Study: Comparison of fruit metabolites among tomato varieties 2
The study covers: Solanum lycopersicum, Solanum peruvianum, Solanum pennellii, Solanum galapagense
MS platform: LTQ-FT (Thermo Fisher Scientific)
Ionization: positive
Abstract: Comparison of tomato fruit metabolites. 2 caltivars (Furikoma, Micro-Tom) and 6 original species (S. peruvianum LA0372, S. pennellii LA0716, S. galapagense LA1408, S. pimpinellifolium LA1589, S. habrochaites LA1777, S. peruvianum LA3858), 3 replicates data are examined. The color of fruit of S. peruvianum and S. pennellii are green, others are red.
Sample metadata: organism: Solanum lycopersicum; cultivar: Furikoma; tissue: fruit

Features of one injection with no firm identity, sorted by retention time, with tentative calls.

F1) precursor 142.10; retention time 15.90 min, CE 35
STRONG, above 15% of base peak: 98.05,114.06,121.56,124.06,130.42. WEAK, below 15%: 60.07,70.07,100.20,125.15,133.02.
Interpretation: Best ion formula, uncertain: C6H12N3O+. This spectrum alone may not be enough to confirm it.

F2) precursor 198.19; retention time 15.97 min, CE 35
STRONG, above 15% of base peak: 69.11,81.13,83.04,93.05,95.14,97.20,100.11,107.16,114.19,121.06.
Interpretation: Best ion formula, uncertain: C12H24NO+. This spectrum alone may not be enough to confirm it.

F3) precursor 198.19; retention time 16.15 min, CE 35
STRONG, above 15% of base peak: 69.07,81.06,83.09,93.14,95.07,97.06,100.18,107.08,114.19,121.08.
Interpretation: Best ion formula, uncertain: C12H24NO+. This spectrum alone may not be enough to confirm it.

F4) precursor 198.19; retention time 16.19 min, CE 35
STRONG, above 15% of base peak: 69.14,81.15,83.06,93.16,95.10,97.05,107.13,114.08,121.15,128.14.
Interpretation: Best ion formula, uncertain: C12H24NO+. This spectrum alone may not be enough to confirm it.

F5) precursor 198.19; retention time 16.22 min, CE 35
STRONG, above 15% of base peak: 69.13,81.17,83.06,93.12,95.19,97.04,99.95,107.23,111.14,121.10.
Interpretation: Best ion formula, uncertain: C12H24NO+. This spectrum alone may not be enough to confirm it.

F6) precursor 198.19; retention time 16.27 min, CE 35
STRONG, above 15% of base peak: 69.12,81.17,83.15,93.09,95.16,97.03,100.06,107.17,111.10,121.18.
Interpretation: Best ion formula, uncertain: C12H24NO+. This spectrum alone may not be enough to confirm it.

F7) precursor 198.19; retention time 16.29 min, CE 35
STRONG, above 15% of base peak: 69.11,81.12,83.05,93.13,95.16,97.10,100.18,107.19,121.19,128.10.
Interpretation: Best ion formula, uncertain: C12H24NO+. This spectrum alone may not be enough to confirm it.

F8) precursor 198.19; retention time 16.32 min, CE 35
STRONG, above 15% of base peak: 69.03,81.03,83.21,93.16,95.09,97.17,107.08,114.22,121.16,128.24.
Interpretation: Best ion formula, uncertain: C12H24NO+. This spectrum alone may not be enough to confirm it.

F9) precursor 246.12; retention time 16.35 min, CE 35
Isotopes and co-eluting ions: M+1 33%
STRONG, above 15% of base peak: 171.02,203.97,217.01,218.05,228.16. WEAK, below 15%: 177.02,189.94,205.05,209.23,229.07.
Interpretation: Best ion formula, uncertain: C13H16N3O2+. A better scan would help confirm this.

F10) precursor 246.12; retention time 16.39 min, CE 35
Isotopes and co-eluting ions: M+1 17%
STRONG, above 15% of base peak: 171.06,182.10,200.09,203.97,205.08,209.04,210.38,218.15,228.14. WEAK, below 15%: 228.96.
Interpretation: Best ion formula, uncertain: C13H16N3O2+. A better scan would help confirm this.

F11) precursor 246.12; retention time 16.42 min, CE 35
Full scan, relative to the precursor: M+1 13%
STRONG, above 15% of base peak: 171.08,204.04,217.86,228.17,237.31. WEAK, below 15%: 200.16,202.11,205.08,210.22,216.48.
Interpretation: Best ion formula, uncertain: C13H16N3O2+. A better scan would help confirm this.

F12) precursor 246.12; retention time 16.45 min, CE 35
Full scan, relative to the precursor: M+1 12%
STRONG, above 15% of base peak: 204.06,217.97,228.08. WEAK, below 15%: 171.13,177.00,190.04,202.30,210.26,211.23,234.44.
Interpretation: Best ion formula, uncertain: C13H16N3O2+. A better scan would help confirm this.

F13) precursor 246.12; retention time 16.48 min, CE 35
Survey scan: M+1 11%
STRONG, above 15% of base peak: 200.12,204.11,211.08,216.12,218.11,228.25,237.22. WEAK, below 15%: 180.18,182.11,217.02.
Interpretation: Best ion formula, uncertain: C13H16N3O2+. A better scan would help confirm this.

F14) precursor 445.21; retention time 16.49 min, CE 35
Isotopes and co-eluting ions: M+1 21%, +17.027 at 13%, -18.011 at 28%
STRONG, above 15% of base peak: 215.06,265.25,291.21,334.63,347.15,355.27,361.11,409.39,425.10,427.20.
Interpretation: Best ion formula, uncertain: C21H33O10+. This spectrum alone may not be enough to confirm it.

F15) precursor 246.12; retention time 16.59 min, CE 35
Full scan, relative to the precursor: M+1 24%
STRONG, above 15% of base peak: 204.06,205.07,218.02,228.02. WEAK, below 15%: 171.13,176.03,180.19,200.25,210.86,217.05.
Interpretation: Best ion formula, uncertain: C13H16N3O2+. This spectrum alone may not be enough to confirm it.

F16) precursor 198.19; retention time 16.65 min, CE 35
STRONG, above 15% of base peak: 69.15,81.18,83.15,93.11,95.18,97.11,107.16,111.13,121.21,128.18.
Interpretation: Best ion formula, uncertain: C12H24NO+. This spectrum alone may not be enough to confirm it.

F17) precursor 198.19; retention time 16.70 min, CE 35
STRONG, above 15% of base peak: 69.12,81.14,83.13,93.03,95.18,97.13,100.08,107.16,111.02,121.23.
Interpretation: Best ion formula, uncertain: C12H24NO+. This spectrum alone may not be enough to confirm it.

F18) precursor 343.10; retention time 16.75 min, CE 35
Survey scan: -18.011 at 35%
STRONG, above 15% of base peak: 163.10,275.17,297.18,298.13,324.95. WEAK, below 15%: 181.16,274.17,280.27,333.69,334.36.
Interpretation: Best ion formula, uncertain: C15H19O9+. This spectrum alone may not be enough to confirm it.

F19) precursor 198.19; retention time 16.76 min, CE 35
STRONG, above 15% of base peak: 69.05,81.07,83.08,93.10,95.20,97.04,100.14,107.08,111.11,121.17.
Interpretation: Best ion formula, uncertain: C12H24NO+. This spectrum alone may not be enough to confirm it.

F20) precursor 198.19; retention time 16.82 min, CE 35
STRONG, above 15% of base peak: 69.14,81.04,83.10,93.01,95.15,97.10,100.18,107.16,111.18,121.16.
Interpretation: Best ion formula, uncertain: C12H24NO+. This spectrum alone may not be enough to confirm it.

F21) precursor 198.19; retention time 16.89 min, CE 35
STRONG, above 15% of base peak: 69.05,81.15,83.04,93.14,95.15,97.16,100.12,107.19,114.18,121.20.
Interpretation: Best ion formula, uncertain: C12H24NO+. This spectrum alone may not be enough to confirm it.

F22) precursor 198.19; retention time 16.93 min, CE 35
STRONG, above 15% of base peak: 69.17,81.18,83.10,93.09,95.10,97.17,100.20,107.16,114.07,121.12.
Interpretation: Best ion formula, uncertain: C12H24NO+. This spectrum alone may not be enough to confirm it.

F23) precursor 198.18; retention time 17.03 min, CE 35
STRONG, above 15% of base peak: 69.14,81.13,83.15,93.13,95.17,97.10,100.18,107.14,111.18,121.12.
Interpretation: Best ion formula, uncertain: C12H24NO+. This spectrum alone may not be enough to confirm it.

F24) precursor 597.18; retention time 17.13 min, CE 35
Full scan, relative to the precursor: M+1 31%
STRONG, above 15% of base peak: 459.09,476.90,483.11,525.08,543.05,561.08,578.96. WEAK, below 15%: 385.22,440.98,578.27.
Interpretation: Best ion formula, uncertain: C27H33O15+. This spectrum alone may not be enough to confirm it.

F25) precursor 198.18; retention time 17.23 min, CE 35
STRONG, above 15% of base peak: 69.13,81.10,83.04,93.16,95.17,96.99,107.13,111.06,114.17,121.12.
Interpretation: Best ion formula, uncertain: C12H24NO+. This spectrum alone may not be enough to confirm it.

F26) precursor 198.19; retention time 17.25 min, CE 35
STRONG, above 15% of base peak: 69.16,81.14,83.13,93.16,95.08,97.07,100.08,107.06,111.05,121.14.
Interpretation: Best ion formula, uncertain: C12H24NO+. This spectrum alone may not be enough to confirm it.

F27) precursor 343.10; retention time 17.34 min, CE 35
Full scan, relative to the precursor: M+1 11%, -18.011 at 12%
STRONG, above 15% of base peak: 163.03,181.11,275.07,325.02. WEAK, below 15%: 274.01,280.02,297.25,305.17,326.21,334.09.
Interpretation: Best ion formula, uncertain: C15H19O9+. This spectrum alone may not be enough to confirm it.

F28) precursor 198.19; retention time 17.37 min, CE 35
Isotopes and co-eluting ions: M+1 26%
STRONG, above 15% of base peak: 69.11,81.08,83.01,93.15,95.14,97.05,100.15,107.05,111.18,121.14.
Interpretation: Best ion formula, uncertain: C12H24NO+. This spectrum alone may not be enough to confirm it.

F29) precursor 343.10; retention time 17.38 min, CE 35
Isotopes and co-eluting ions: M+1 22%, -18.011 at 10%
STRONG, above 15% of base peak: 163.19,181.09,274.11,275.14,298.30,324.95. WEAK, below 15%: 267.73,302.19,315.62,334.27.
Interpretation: Best ion formula, uncertain: C15H19O9+. This spectrum alone may not be enough to confirm it.

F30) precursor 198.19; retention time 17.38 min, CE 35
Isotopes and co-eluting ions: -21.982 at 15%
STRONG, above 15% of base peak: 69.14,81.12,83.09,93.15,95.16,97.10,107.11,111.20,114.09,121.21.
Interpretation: Best ion formula, uncertain: C12H24NO+. This spectrum alone may not be enough to confirm it.

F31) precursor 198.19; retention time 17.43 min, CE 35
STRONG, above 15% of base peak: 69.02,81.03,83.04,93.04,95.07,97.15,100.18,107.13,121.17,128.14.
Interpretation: Best ion formula, uncertain: C12H24NO+. This spectrum alone may not be enough to confirm it.

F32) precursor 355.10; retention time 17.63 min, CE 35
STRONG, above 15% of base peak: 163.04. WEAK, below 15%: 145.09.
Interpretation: Composition C16H19O9+; not identified further. A better scan would help confirm this.

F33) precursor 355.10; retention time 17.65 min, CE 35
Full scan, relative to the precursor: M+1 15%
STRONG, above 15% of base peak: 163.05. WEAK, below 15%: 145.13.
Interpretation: Composition C16H19O9+; not identified further. A better scan would help confirm this.

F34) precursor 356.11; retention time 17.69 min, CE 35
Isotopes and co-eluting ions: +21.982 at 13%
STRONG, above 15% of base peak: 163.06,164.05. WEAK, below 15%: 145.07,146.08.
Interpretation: Composition C16H19O9+; not identified further. The selected precursor is its M+1 isotope peak.
